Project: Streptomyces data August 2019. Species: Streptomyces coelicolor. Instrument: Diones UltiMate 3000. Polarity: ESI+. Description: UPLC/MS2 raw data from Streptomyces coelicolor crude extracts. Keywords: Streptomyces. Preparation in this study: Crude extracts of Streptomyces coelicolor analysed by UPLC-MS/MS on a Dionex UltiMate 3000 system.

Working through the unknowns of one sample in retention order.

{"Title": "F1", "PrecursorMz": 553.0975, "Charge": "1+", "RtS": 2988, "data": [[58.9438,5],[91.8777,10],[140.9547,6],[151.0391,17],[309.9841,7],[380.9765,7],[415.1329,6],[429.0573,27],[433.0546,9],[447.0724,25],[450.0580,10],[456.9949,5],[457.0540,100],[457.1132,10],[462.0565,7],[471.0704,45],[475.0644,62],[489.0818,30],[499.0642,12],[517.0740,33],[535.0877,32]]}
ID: Precursor loses H2O to 535.0877, 2 H2O to 517.0740, 3 H2O to 499.0642, CH2O2 + H2O to 489.0818. Best ion formula, uncertain: C27H21O13+. (p = 0.51)

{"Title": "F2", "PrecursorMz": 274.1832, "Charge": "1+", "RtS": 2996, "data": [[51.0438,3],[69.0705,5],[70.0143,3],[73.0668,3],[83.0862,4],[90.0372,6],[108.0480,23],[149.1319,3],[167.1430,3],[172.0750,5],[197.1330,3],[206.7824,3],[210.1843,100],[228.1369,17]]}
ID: Candidate ion formulas, none certain: C14H28NO2S+ (63% of fragment height). If right, neutral C14H27NO2S, [M+H]+.

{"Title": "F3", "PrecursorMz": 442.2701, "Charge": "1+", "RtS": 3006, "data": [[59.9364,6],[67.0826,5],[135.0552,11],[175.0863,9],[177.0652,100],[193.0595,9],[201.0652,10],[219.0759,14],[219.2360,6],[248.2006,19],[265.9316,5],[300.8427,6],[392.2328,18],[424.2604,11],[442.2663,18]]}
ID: Precursor loses H2O to 424.2604. Ion C25H36N3O4+, likely [M+H]+ of C25H35N3O4; structure open. (p = 0.72)

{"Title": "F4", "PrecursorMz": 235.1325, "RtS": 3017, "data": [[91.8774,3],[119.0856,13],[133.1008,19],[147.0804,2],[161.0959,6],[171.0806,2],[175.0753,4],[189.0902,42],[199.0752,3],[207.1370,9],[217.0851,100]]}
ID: Precursor loses C2H6O to 189.0902. Ion C14H19O3+, likely [M+H]+ of C14H18O3; structure open. Much of the strong signal is not assigned to this ion.

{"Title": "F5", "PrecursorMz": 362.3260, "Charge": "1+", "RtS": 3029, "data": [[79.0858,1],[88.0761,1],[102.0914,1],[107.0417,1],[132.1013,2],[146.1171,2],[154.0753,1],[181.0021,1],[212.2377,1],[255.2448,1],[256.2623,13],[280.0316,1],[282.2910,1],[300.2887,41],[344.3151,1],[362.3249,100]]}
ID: Tentatively CCCCCCCCCCCCN(CCOCCO)CCOCCO or a related isomer (C20H43NO4, [M+H]+). (p = 0.52).
Ranked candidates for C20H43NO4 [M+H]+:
  CCCCCCCCCCCCN(CCOCCO)CCOCCO, p=0.38
  none of these, p=0.62

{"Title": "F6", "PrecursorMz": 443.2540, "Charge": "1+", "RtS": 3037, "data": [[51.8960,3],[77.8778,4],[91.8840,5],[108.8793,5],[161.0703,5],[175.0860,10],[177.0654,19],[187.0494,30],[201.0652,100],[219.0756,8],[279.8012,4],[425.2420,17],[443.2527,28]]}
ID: Precursor loses H2O to 425.2420. Candidate ion formulas, none certain: C25H35N2O5+ (76% of fragment height); C21H41NaO6P+ (76% of fragment height). If right, neutral C25H34N2O5, [M+H]+.

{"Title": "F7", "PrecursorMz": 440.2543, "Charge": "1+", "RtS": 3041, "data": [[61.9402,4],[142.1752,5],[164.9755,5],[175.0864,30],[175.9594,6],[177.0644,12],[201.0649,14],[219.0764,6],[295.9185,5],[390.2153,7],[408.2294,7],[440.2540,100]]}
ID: Best ion formula, uncertain: C25H34N3O4+. A better scan would help confirm this. (p = 0.80)

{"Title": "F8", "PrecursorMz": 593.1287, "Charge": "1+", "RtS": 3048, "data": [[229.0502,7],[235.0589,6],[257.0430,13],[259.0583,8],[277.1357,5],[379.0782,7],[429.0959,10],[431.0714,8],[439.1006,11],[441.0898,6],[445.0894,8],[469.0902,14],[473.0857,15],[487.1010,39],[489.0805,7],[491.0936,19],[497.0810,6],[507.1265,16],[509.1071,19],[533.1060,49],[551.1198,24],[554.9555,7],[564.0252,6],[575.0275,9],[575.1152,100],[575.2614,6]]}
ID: Precursor loses H2O to 575.1152, C2H4O2 to 533.1060, C3H2O3 to 507.1265. Best ion formula, uncertain: C30H25O13+. (p = 0.72)

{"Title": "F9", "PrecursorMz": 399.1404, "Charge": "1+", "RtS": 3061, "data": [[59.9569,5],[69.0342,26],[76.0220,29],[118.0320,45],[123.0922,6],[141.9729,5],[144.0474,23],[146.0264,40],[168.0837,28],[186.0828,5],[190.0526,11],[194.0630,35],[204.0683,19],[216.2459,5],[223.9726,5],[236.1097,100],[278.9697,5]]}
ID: Best ion formula, uncertain: C18H27N2O4S2+. Class: Carboxylic acids and derivatives. (p = 0.69)

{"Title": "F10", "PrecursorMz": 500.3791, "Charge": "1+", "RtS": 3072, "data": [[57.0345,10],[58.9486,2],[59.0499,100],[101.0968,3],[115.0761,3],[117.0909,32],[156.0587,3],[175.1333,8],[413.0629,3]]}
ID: [M+NH4]+ of C24H50O9, probably PPG (8), CC(O)COC(C)COC(C)COC(C)COC(C)COC(C)COC(C)COC(C)CO. (p = 0.72).
Ranked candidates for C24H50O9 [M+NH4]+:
  PPG (8), CC(O)COC(C)COC(C)COC(C)COC(C)COC(C)COC(C)COC(C)CO, p=0.72
  CC(O)COC(C)COC(C)COC(C)COCC(C)OCC(C)OCC(C)OCC(C)O, p=0.06
  none of these, p=0.22

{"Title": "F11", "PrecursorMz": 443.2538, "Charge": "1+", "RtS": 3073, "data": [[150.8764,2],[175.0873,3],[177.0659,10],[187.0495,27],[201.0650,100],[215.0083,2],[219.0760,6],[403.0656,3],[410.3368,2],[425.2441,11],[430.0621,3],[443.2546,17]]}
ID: Precursor loses H2O to 425.2441. Candidate ion formulas, none certain: C25H35N2O5+ (73% of fragment height); C21H41NaO6P+ (77% of fragment height). If right, neutral C25H34N2O5, [M+H]+.

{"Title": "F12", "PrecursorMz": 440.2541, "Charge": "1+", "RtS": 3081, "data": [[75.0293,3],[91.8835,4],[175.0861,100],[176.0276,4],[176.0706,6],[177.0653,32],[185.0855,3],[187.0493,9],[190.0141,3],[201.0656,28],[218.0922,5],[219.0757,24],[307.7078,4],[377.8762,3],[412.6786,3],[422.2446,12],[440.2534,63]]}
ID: Precursor loses H2O to 422.2446. Best ion formula, uncertain: C25H34N3O4+. (p = 0.82)

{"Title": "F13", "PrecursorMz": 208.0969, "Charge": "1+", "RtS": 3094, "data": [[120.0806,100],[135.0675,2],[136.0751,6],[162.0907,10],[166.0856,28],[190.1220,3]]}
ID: Precursor loses C2H2O to 166.0856, CH2O2 to 162.0907. Tentatively N-acetylphenylalanine, CC(=O)NC(Cc1ccccc1)C(=O)O (C11H13NO3, [M+H]+). (p = 0.61).
Ranked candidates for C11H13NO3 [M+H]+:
  N-acetylphenylalanine, CC(=O)NC(Cc1ccccc1)C(=O)O, p=0.61
  none of these, p=0.39

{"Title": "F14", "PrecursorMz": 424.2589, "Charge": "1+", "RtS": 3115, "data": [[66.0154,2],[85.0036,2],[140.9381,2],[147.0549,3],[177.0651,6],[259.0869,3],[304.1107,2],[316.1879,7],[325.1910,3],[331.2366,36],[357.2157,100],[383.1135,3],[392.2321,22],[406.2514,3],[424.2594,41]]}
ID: Precursor loses CH4O to 392.2321. Best ion formula, uncertain: C25H34N3O3+. (p = 0.82)

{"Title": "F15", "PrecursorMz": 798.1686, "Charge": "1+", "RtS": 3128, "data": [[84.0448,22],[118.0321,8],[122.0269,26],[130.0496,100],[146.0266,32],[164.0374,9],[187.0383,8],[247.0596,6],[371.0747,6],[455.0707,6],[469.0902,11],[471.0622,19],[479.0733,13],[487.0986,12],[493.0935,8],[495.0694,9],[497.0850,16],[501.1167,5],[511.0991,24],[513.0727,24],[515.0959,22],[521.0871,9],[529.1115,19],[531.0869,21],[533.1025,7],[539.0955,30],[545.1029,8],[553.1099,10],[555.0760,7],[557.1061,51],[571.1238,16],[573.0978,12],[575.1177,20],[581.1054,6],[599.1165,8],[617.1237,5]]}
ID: Best ion formula, uncertain: C37H36NO17S+. (p = 0.81)

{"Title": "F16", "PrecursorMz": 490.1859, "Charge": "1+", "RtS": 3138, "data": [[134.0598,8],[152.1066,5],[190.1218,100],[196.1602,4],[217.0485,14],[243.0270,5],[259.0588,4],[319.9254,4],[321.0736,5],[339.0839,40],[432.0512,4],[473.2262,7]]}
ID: Candidate ion formulas, none certain: C28H28NO7+ (79% of fragment height).
